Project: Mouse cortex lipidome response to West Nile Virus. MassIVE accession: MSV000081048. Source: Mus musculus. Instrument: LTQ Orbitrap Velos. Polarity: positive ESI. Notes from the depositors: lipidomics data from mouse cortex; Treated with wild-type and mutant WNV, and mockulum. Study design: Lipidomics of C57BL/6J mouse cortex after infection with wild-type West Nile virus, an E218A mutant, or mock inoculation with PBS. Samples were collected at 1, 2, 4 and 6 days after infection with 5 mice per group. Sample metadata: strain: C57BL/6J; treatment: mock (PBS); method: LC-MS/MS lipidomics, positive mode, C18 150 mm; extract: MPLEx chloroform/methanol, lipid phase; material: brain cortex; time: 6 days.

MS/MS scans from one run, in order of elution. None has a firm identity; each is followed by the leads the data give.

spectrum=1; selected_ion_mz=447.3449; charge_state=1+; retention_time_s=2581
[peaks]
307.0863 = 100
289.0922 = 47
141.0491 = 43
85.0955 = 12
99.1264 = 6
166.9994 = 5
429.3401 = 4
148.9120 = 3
Ion formula probably C28H47O4+. A better scan would help confirm this. Much of the strong signal is not assigned to this ion.

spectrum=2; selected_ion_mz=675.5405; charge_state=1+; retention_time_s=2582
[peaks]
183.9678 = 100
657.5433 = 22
Ion formula probably C37H76N2O6P+. A better scan would help confirm this.

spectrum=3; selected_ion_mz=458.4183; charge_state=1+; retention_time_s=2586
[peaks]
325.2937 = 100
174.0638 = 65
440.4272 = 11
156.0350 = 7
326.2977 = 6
Ion formula C27H56NO4+; adduct and structure open. A better scan would help confirm this. Much of the strong signal is not assigned to this ion.

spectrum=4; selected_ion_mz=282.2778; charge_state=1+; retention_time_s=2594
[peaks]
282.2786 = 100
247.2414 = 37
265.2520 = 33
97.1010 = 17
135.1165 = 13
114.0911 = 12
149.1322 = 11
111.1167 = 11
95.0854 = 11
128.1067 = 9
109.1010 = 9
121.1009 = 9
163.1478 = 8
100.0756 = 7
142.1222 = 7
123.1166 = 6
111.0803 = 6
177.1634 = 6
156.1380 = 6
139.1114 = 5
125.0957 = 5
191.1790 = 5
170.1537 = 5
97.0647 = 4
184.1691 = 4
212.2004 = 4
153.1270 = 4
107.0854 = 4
Tentatively the lipid FA 18:1 amide (C18H35NO, [M+H]+). Confidence 0.50.
Annotated peaks: 282.2786: precursor; 265.2520: C18H33O+; 247.2414: C18H31+; 212.2004: C13H26NO+; 184.1691: C11H22NO+; 170.1537: C10H20NO+; 156.1380: C9H18NO+; 153.1270: C10H17O+; 149.1322: C11H17+; 142.1222: C8H16NO+; 139.1114: C9H15O+; 135.1165: C10H15+; 128.1067: C7H14NO+; 125.0957: C8H13O+; 123.1166: C9H15+; 121.1009: C9H13+; 114.0911: C6H12NO+; 111.1167: C8H15+; 111.0803: C7H11O+; 109.1010: C8H13+; 107.0854: C8H11+; 100.0756: C5H10NO+; 97.1010: C7H13+; 97.0647: C6H9O+; 95.0854: C7H11+

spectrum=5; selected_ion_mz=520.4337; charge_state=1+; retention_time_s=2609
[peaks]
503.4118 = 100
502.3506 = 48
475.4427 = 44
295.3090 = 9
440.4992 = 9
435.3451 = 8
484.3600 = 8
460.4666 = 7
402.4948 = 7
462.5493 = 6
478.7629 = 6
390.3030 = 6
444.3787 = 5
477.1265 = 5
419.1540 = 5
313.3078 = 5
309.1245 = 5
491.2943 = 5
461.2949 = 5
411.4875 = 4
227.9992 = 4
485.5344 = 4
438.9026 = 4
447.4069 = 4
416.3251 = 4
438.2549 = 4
Ion formula probably C32H58NO4+. A better scan would help confirm this.

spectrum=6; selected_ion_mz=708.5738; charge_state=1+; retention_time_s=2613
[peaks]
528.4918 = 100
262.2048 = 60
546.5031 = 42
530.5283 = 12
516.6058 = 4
Ion formula C42H78NO7+; adduct and structure open. A better scan would help confirm this.

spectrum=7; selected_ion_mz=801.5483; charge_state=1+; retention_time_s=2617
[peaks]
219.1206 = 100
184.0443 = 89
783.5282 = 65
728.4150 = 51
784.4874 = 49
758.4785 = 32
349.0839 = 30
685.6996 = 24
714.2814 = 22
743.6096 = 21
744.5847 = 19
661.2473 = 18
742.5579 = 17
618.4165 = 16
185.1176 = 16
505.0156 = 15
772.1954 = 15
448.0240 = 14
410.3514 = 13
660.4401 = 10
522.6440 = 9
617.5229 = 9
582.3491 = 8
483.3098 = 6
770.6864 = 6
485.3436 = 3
Ion formula probably C48H73N4O6+. This ion alone may not settle the call.

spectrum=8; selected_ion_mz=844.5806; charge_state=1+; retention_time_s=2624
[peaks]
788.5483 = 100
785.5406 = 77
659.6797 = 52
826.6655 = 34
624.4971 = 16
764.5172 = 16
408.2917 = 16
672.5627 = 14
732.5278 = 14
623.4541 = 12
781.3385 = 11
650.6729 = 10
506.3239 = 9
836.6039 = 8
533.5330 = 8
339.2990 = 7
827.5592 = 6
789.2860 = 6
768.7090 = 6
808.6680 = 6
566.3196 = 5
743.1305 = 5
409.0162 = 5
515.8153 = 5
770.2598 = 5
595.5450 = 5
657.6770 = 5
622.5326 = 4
Ion formula probably C49H83NO8P+. A better scan would help confirm this.
